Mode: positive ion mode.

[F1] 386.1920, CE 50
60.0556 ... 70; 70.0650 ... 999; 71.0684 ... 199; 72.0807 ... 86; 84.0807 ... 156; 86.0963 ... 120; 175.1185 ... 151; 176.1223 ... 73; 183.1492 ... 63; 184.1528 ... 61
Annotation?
Ion formula probably C17H28N3O7+. This spectrum alone may not be enough to confirm it. (p = 0.66) The spectrum may be mixed. Eluted at 9.1 min.

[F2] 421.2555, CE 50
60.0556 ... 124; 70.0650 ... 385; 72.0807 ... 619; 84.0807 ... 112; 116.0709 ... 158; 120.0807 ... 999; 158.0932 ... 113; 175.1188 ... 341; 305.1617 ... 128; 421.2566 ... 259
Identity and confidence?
Tentatively Val-Phe-Arg, CC(C)C(N)C(=O)NC(Cc1ccccc1)C(=O)NC(CCCN=C(N)N)C(=O)O or a related isomer (C20H32N6O4, [M+H]+). Likely class: Polypeptides. (p = 0.70). Eluted at 9.1 min.
Possible structures for C20H32N6O4 [M+H]+ (probability): Val-Phe-Arg, CC(C)C(N)C(=O)NC(Cc1ccccc1)C(=O)NC(CCCN=C(N)N)C(=O)O: 0.70 | not listed: 0.30

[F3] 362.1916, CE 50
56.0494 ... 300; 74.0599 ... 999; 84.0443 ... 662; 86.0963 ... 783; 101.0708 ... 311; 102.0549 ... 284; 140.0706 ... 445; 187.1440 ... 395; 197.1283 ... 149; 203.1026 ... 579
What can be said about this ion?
Tentatively Thr-Glu-Ile, CCC(C)C(NC(=O)C(CCC(=O)O)NC(=O)C(N)C(C)O)C(=O)O or a related isomer (C15H27N3O7, [M+H]+). (p = 0.51). Eluted at 9.1 min.
Possible structures for C15H27N3O7 [M+H]+ (probability): Thr-Glu-Ile, CCC(C)C(NC(=O)C(CCC(=O)O)NC(=O)C(N)C(C)O)C(=O)O: 0.17 | Thr-Ile-Glu, CCC(C)C(NC(=O)C(N)C(C)O)C(=O)NC(CCC(=O)O)C(=O)O: 0.03 | not listed: 0.80

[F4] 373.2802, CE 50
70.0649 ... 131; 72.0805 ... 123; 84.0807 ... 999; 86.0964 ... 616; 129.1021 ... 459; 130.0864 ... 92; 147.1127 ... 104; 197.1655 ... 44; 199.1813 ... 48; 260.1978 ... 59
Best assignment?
Tentatively Leu-Lys-Leu, CC(C)CC(N)C(=O)NC(CCCCN)C(=O)NC(CC(C)C)C(=O)O or a related isomer (C18H36N4O4, [M+H]+). Likely class: Polypeptides. (p = 0.52). Eluted at 9.1 min.

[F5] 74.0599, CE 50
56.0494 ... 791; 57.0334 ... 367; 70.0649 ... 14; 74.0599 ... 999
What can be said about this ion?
Losses from the precursor: NH3 to 57.0334, H2O to 56.0494. Ion C3H8NO+, likely [M+H]+ of C3H7NO; structure open. (p = 0.92). Eluted at 9.1 min.
Possible structures for C3H7NO [M+H]+ (probability): Aminoacetone, CC(=O)CN: 0.23 | not listed: 0.77

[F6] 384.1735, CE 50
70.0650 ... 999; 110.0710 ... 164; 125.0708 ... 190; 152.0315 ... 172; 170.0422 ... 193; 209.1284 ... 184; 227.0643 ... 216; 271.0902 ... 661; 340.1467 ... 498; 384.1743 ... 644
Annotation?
Tentatively Thr-Ile-Glu, CCC(C)C(NC(=O)C(N)C(C)O)C(=O)NC(CCC(=O)O)C(=O)O or a related isomer (C15H27N3O7, [M+Na]+). (p = 0.51). Eluted at 9.1 min.

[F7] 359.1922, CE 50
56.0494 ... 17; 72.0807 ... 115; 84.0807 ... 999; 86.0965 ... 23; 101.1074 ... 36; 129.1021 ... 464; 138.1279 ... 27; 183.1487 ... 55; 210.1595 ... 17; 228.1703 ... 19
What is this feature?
Ion C15H27N4O6+, likely [M+H]+ of C15H26N4O6; structure open. (p = 0.71) The spectrum may be mixed. Eluted at 9.1 min.

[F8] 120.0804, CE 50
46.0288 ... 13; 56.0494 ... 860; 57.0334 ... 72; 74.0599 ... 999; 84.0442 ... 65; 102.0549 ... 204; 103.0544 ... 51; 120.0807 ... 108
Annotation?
Composition C8H10N+; not identified further. Possibly formed in the source. Some main peaks are unassigned, so the spectrum may be mixed. The spectrum may be mixed. Eluted at 9.1 min.

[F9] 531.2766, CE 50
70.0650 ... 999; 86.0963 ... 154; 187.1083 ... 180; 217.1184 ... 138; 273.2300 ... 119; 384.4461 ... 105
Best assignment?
Small ions: 86.0963 C5H12N+, 70.0650 C4H8N+. Eluted at 9.1 min.

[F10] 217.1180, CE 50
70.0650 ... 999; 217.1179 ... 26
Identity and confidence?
Ion C9H17N2O4+, likely [M+H]+ of C9H16N2O4; structure open. Likely class: Carboxylic acids and derivatives. A better scan would help confirm this. (p = 0.93). Eluted at 9.1 min.
Possible structures for C9H16N2O4 [M+H]+ (probability): prolylthreonine, CC(O)C(NC(=O)C1CCCN1)C(=O)O: 0.42 | H-thr-pro-oh, CC(O)C(N)C(=O)N1CCCC1C(=O)O: 0.04 | not listed: 0.54

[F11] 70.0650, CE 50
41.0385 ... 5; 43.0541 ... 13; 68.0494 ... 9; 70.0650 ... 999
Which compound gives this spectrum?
Losses from the precursor: HCN to 43.0541. Composition C4H8N+; not identified further. Possibly formed in the source. (p = 0.99). Eluted at 9.1 min.

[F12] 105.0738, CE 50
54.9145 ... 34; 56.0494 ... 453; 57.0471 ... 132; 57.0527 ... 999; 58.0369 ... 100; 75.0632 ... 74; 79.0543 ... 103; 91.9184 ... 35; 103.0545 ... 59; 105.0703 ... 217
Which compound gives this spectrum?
Composition C4H10NO2+; not identified further. What was isolated is the M+1 isotope of that ion. Eluted at 9.1 min.

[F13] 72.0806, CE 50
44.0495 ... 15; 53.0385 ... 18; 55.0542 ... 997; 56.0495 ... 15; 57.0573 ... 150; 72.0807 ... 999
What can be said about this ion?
Losses from the precursor: NH3 to 55.0542. Composition C4H10N+; not identified further. Possibly formed in the source. (p = 1.00). Eluted at 9.1 min.

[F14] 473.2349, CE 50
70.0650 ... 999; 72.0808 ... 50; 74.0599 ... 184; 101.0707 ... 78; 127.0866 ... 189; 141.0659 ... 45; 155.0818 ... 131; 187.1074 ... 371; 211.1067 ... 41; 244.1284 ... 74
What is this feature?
Ion C19H33N6O8+, likely [M+H]+ of C19H32N6O8; structure open. Likely class: Polypeptides. (p = 0.85). Eluted at 9.1 min.

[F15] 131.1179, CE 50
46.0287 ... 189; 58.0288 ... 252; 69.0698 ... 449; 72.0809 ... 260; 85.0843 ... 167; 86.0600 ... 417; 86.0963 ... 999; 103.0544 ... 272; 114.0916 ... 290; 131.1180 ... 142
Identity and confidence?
Losses from the precursor: NH3 to 114.0916, CH3NO to 86.0963, C2H7N to 86.0600. Tentatively N-(5-aminopentyl)formamide, NCCCCCNC=O (C6H14N2O, [M+H]+). Likely class: Carboxylic acids and derivatives. (p = 0.52). Eluted at 9.1 min.
Possible structures for C6H14N2O [M+H]+ (probability): N-(5-aminopentyl)formamide, NCCCCCNC=O: 0.52 | N-(1-aminopentyl)formamide, CCCCC(N)NC=O: 0.04 | not listed: 0.44

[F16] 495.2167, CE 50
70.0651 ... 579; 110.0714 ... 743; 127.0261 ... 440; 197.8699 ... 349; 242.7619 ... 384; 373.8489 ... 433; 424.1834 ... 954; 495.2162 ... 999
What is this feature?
Ion C19H32N6NaO8+, likely [M+Na]+ of C19H32N6O8; structure open. Likely class: Polypeptides. This ion alone may not settle the call. (p = 0.79). Eluted at 9.2 min.

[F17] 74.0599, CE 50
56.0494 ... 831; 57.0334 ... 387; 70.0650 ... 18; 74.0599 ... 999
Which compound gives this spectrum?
Losses from the precursor: NH3 to 57.0334, H2O to 56.0494. Ion C3H8NO+, likely [M+H]+ of C3H7NO; structure open. (p = 0.92). Eluted at 9.2 min.
Possible structures for C3H7NO [M+H]+ (probability): Aminoacetone, CC(=O)CN: 0.23 | not listed: 0.77

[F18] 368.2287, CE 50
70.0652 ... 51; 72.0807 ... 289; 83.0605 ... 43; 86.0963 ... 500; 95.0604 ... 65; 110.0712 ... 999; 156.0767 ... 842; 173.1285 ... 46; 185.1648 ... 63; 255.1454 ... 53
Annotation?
Ion C17H30N5O4+, likely [M+H]+ of C17H29N5O4; structure open. Likely class: Polypeptides. (p = 1.00). Eluted at 9.2 min.
Possible structures for C17H29N5O4 [M+H]+ (probability): CCC(C)C(N)C(=O)NC(C(=O)NC(Cc1cnc[nH]1)C(=O)O)C(C)C: 0.30 | CC(C)CC(N)C(=O)NC(C(=O)NC(Cc1cnc[nH]1)C(=O)O)C(C)C: 0.03 | not listed: 0.67

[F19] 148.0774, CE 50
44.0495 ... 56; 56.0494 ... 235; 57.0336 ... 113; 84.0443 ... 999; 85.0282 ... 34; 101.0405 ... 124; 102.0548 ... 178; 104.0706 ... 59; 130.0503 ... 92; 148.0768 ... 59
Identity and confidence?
Small ions: 57.0336 C3H5O+, 56.0494 C3H6N+, 44.0495 C2H6N+. Eluted at 9.2 min.

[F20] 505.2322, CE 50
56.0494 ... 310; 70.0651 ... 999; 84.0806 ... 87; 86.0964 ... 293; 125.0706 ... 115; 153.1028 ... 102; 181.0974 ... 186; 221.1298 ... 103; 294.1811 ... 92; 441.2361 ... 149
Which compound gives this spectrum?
Ion formula probably C21H37N4O8S+. (p = 0.68). Eluted at 9.2 min.

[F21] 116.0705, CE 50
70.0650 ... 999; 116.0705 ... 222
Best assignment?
Losses from the precursor: CH2O2 to 70.0650. Ion C5H10NO2+, likely [M+H]+ of C5H9NO2; structure open. Likely class: Carboxylic acids and derivatives. A better scan would help confirm this. (p = 0.80). Eluted at 9.2 min.
Possible structures for C5H9NO2 [M+H]+ (probability): Proline, O=C(O)C1CCCN1: 0.33 | not listed: 0.67

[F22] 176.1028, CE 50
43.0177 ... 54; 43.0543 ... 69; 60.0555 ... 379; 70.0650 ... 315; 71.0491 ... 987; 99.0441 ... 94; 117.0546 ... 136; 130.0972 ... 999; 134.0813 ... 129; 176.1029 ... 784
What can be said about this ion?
Losses from the precursor: CH2O2 to 130.0972. Tentatively 5-Guanidino-2-hydroxypentanoic acid, N=C(N)NCCCC(O)C(=O)O (C6H13N3O3, [M+H]+). (p = 0.63). Eluted at 9.2 min.
Possible structures for C6H13N3O3 [M+H]+ (probability): 5-Guanidino-2-hydroxypentanoic acid, N=C(N)NCCCC(O)C(=O)O: 0.63 | not listed: 0.37

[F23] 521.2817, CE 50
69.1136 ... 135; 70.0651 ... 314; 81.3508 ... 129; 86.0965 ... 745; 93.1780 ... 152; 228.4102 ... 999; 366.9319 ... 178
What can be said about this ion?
Ion formula probably C22H41N4O10+. This ion alone may not settle the call. Some main peaks are unassigned, so the spectrum may be mixed. Eluted at 9.2 min.

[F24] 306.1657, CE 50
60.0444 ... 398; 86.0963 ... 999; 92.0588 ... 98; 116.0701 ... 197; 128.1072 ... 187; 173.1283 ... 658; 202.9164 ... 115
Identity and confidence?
Ion C12H24N3O6+, likely [M+H]+ of C12H23N3O6; structure open. Likely class: Polypeptides. (p = 0.99). Eluted at 9.2 min.
Possible structures for C12H23N3O6 [M+H]+ (probability): Ser-Leu-Ser, CC(C)CC(NC(=O)C(N)CO)C(=O)NC(CO)C(=O)O: 0.12 | not listed: 0.88

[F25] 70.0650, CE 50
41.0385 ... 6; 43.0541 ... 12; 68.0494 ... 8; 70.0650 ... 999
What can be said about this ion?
Losses from the precursor: HCN to 43.0541. Composition C4H8N+; not identified further. (p = 0.99). Eluted at 9.2 min.

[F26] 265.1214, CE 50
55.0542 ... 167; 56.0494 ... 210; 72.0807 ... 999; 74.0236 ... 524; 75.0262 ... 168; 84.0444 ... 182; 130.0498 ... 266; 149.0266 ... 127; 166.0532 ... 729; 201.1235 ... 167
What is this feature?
Tentatively CC(C)C(N)C(=O)NC(CC[S+](C)[O-])C(=O)O or a related isomer (C10H20N2O4S, [M+H]+). Likely class: Carboxylic acids and derivatives. (p = 0.65). Eluted at 9.2 min.
Possible structures for C10H20N2O4S [M+H]+ (probability): CC(C)C(N)C(=O)NC(CC[S+](C)[O-])C(=O)O: 0.65 | not listed: 0.35

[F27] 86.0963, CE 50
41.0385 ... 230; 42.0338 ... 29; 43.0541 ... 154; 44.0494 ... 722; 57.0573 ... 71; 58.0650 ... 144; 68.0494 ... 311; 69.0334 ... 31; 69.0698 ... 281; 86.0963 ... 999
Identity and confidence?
Losses from the precursor: NH3 to 69.0698, C2H4 to 58.0650, C3H6 to 44.0494, C2H7N to 41.0385. Ion C5H12N+, likely [M+H]+ of C5H11N; structure open. (p = 0.73). Eluted at 9.2 min.
Possible structures for C5H11N [M+H]+ (probability): pentan-2-imine, CCCC(C)=N: 0.07 | 2-methylbutan-1-imine, CCC(C)C=N: 0.03 | not listed: 0.90

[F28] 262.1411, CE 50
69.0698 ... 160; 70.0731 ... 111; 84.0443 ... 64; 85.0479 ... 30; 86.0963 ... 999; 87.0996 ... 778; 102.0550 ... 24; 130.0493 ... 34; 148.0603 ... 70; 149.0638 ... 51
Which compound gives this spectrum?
Ion formula probably C13H21NNaO3+. This ion alone may not settle the call. (p = 0.81) The spectrum may be mixed. Eluted at 9.2 min.

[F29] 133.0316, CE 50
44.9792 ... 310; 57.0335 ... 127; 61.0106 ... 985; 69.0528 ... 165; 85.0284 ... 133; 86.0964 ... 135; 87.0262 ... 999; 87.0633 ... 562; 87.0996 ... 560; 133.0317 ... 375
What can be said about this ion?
Losses from the precursor: CH2O2 to 87.0262. Small ions: 85.0284 C4H5O2+, 57.0335 C3H5O+. The spectrum may be mixed. Eluted at 9.2 min.

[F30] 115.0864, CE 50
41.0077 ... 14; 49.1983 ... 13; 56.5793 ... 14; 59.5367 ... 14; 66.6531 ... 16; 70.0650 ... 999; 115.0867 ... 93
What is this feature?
Losses from the precursor: CH3NO to 70.0650. Composition C5H11N2O+; not identified further. Likely class: Carboxylic acids and derivatives. A better scan would help confirm this. (p = 0.98). Eluted at 9.2 min.
Possible structures (probability): Ornithine, NCCCC(N)C(=O)O as [M+H-H2O]+: 0.30 | prolinamide, NC(=O)C1CCCN1 as [M+H]+: 0.07 | 3-aminopiperidin-2-one, NC1CCCNC1=O as [M+H]+: 0.03 | not listed: 0.60

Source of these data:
Acquired on: Thermo Orbitrap Exploris 240
Run type: pooled QC
Sample metadata: material: Bacterial cells
Data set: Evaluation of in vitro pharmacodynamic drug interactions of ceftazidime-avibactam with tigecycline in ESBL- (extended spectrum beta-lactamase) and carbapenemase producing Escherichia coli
